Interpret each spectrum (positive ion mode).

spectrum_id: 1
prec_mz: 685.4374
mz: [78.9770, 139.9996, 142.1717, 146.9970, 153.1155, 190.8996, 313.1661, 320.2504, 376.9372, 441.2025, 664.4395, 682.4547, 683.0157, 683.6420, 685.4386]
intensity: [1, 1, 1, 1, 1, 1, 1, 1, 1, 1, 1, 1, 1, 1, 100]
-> Best ion formula, uncertain: C42H63NaO4P+. A better scan would help confirm this. Eluted at 9.5 min.

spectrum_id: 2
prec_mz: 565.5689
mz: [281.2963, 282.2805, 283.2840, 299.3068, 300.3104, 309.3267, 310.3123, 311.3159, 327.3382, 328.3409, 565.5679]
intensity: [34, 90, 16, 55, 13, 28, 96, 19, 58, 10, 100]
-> Ion formula C36H73N2O2+; adduct and structure open. Class: Fatty Acyls. Confidence 1.00. Eluted at 9.6 min.
Peaks: m/z 281.2963 C18H37N2+; m/z 282.2805 C18H36NO+; m/z 299.3068 C18H39N2O+; m/z 309.3267 C20H41N2+; m/z 327.3382 C20H43N2O+; m/z 565.5679 precursor

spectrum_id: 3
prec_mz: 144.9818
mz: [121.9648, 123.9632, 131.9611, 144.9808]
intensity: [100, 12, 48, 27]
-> Reads as inorganic or metal-containing ion. Confidence 0.80. Eluted at 9.5 min.

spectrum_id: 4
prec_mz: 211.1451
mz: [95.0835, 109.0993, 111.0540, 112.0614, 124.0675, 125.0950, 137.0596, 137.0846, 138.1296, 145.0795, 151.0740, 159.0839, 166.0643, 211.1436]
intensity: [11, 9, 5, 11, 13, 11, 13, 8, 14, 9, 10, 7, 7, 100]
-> Best ion formula, uncertain: C11H19N2O2+. A better scan would help confirm this. Eluted at 9.6 min.

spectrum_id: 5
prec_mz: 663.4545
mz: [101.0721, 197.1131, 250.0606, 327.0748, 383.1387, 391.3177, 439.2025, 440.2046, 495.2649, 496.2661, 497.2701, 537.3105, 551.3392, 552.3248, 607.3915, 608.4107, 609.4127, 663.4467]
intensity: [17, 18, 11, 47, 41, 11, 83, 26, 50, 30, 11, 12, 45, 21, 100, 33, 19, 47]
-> C42H64O4P+; most likely C42H63O4P as [M+H]+. No structure assigned. Class: Organic phosphoric acids and derivatives. Confidence 0.71. Eluted at 9.6 min.
Peaks: m/z 327.0748 C18H16O4P+; m/z 383.1387 C22H24O4P+; m/z 439.2025 C26H32O4P+; m/z 495.2649 C30H40O4P+; m/z 537.3105 C33H46O4P+; m/z 607.3915 C38H56O4P+ loss of C4H8; m/z 663.4467 precursor
Chance of each structure for C42H63O4P [M+H]+: Tris(2,4-di-tert-butylphenyl)phosphate, CC(C)(C)c1ccc(OP(=O)(Oc2ccc(C(C)(C)C)cc2C(C)(C)C)Oc2ccc(C(C)(C)C)cc2C(C)(C)C)c(C(C)(C)C)c1: 15%; tris(2,6-ditert-butylphenyl) phosphate, CC(C)(C)c1cccc(C(C)(C)C)c1OP(=O)(Oc1c(C(C)(C)C)cccc1C(C)(C)C)Oc1c(C(C)(C)C)cccc1C(C)(C)C: 3%; other: 82%

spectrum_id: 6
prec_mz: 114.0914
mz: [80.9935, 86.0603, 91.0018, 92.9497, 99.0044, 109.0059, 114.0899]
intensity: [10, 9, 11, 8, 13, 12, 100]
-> Ion formula C6H12NO+; adduct and structure open. A better scan would help confirm this. Eluted at 9.5 min.

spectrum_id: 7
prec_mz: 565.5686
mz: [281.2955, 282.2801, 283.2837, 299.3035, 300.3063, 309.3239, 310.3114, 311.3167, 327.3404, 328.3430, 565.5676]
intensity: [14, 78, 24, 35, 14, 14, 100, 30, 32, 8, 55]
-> Likely N-[2-(hexadecanoylamino)ethyl]octadecanamide, CCCCCCCCCCCCCCCCCC(=O)NCCNC(=O)CCCCCCCCCCCCCCC or a close isomer (C36H72N2O2, [M+H]+). Confidence 0.72. Eluted at 9.5 min.
Peaks: m/z 281.2955 C18H37N2+; m/z 282.2801 C18H36NO+; m/z 299.3035 C18H39N2O+; m/z 309.3239 C20H41N2+; m/z 310.3114 C20H40NO+; m/z 565.5676 precursor
Chance of each structure for C36H72N2O2 [M+H]+: N-[2-(hexadecanoylamino)ethyl]octadecanamide, CCCCCCCCCCCCCCCCCC(=O)NCCNC(=O)CCCCCCCCCCCCCCC: 72%; other: 28%

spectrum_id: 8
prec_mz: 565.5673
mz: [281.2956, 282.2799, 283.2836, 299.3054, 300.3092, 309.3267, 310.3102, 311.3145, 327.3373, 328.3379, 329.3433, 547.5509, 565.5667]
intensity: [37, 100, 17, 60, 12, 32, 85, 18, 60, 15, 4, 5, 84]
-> Likely N-[2-(hexadecanoylamino)ethyl]octadecanamide, CCCCCCCCCCCCCCCCCC(=O)NCCNC(=O)CCCCCCCCCCCCCCC or a close isomer (C36H72N2O2, [M+H]+). Confidence 0.72. Eluted at 9.5 min.
Peaks: m/z 281.2956 C18H37N2+; m/z 282.2799 C18H36NO+; m/z 299.3054 C18H39N2O+; m/z 309.3267 C20H41N2+; m/z 310.3102 C20H40NO+; m/z 327.3373 C20H43N2O+; m/z 547.5509 C36H71N2O+ loss of H2O; m/z 565.5667 precursor
Chance of each structure for C36H72N2O2 [M+H]+: N-[2-(hexadecanoylamino)ethyl]octadecanamide, CCCCCCCCCCCCCCCCCC(=O)NCCNC(=O)CCCCCCCCCCCCCCC: 72%; other: 28%

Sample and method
Mass spectrometer: maXis
Sample: run type: blank; method: C18 reverse phase, positive ESI, maXis Impact HD
Project: HMP cultures full set
